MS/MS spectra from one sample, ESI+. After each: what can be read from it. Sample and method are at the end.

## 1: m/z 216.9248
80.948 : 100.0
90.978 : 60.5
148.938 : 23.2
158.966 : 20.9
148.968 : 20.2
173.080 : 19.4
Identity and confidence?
Reads as salt cluster ion (C2O2ClF3Na3+). RT = 598 s

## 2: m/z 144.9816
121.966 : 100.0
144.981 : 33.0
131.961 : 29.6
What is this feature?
Reads as inorganic or metal-containing ion. RT = 600 s

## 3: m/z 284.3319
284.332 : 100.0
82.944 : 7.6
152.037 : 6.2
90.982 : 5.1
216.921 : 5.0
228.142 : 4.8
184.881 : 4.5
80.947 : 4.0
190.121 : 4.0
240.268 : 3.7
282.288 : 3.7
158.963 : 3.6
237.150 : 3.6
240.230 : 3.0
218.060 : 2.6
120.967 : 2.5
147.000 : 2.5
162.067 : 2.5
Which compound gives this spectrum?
Tentative composition C19H42N+. A better scan would help confirm this. RT = 606 s

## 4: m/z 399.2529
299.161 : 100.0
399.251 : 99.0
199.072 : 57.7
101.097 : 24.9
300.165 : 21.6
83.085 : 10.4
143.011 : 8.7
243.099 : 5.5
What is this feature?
[M+H]+ of C18H39O7P, probably Tri(butoxyethyl)phosphate, CCCCOCCOP(=O)(OCCOCCCC)OCCOCCCC. A better scan would help confirm this. RT = 606 s.
Peak formulas, by exact mass: 83.085 C6H11+ | 199.072 C6H16O5P+ | 243.099 C8H20O6P+ | 299.161 C12H28O6P+ from *OP(=O)(OCCOCCCC)OCCOCCCC | 399.251 C18H40O7P+ (precursor)
Structure candidates for C18H39O7P [M+H]+, most likely first: Tri(butoxyethyl)phosphate, CCCCOCCOP(=O)(OCCOCCCC)OCCOCCCC, p=79% | other, p=21%

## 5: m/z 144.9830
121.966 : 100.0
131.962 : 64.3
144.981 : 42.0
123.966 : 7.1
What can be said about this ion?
Reads as inorganic or metal-containing ion. RT = 597 s

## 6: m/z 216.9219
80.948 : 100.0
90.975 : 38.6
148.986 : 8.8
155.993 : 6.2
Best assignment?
Reads as salt cluster ion (C2O2ClF3Na3+). RT = 604 s

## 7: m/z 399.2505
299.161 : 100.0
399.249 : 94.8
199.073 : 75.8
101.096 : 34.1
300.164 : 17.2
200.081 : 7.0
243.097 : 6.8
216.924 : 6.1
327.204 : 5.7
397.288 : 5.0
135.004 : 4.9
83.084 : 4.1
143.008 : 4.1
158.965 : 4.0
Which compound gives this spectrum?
[M+H]+ of C18H39O7P; probably Tri(butoxyethyl)phosphate, CCCCOCCOP(=O)(OCCOCCCC)OCCOCCCC or a near isomer. A better scan would help confirm this. RT = 607 s.
Peak formulas, by exact mass: 83.084 C6H11+ | 101.096 C6H13O+ | 199.073 C6H16O5P+ | 299.161 C12H28O6P+ | 399.249 C18H40O7P+ (precursor)
Structure candidates for C18H39O7P [M+H]+, most likely first: Tri(butoxyethyl)phosphate, CCCCOCCOP(=O)(OCCOCCCC)OCCOCCCC, p=46% | tris[1-(2-methylpropoxy)ethyl] phosphate, CC(C)COC(C)OP(=O)(OC(C)OCC(C)C)OC(C)OCC(C)C, p=6% | other, p=48%

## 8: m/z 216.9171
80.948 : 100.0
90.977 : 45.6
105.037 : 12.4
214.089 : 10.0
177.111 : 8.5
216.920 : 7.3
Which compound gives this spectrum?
Reads as inorganic or metal-containing ion. RT = 609 s

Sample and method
Instrument: maXis
Study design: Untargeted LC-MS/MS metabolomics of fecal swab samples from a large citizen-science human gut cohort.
Sample metadata: run type: blank
Project: AmericanGut3K dataset
